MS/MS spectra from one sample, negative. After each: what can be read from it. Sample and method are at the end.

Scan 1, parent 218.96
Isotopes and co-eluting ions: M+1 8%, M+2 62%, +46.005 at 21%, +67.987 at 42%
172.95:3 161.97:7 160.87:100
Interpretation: Tentative composition C8H5Cl2O3-. The call may need more than this one scan. Eluted at 36.4 min. CE 35.

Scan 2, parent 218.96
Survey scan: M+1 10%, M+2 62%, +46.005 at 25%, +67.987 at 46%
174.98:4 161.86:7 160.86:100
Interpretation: Tentative composition C8H5Cl2O3-. The call may need more than this one scan. Eluted at 36.7 min. CE 35.

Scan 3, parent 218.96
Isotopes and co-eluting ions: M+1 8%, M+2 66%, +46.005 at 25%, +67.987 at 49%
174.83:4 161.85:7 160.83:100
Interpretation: Tentative composition C8H5Cl2O3-. The call may need more than this one scan. Eluted at 36.8 min. CE 35.

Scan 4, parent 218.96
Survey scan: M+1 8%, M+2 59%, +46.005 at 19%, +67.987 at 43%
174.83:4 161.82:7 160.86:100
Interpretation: Tentative composition C8H5Cl2O3-. The call may need more than this one scan. Eluted at 42.9 min. CE 35.

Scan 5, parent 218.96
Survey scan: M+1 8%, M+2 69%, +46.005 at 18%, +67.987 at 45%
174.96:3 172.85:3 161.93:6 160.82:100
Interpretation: Tentative composition C8H5Cl2O3-. The call may need more than this one scan. Eluted at 43.5 min. CE 35.

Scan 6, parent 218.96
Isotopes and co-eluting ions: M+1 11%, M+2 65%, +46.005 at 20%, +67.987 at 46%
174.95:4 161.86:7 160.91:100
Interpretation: Tentative composition C8H5Cl2O3-. The call may need more than this one scan. Eluted at 43.6 min. CE 35.

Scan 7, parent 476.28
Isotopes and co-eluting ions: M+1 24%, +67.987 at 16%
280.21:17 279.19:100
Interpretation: Tentative composition C23H43NO7P-. The call may need more than this one scan. Eluted at 66.8 min. CE 35.

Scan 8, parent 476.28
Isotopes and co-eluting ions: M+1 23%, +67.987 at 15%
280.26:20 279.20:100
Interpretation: Tentative composition C23H43NO7P-. The call may need more than this one scan. (p = 0.76). Eluted at 67.0 min. CE 35.

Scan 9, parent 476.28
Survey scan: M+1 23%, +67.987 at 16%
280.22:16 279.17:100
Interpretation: Tentative composition C23H43NO7P-. The call may need more than this one scan. (p = 0.76). Eluted at 67.1 min. CE 35.

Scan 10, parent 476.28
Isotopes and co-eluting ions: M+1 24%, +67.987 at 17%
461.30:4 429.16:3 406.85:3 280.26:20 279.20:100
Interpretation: Tentative composition C23H43NO7P-. The call may need more than this one scan. (p = 0.73). Eluted at 67.2 min. CE 35.

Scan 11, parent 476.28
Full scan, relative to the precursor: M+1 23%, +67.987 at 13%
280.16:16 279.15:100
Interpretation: Tentative composition C23H43NO7P-. The call may need more than this one scan. Eluted at 68.0 min. CE 35.

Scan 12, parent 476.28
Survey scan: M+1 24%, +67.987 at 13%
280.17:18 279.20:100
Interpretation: Tentative composition C23H43NO7P-. The call may need more than this one scan. Eluted at 68.0 min. CE 35.

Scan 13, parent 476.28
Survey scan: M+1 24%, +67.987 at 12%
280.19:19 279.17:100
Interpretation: Tentative composition C23H43NO7P-. The call may need more than this one scan. (p = 0.75). Eluted at 68.0 min. CE 35.
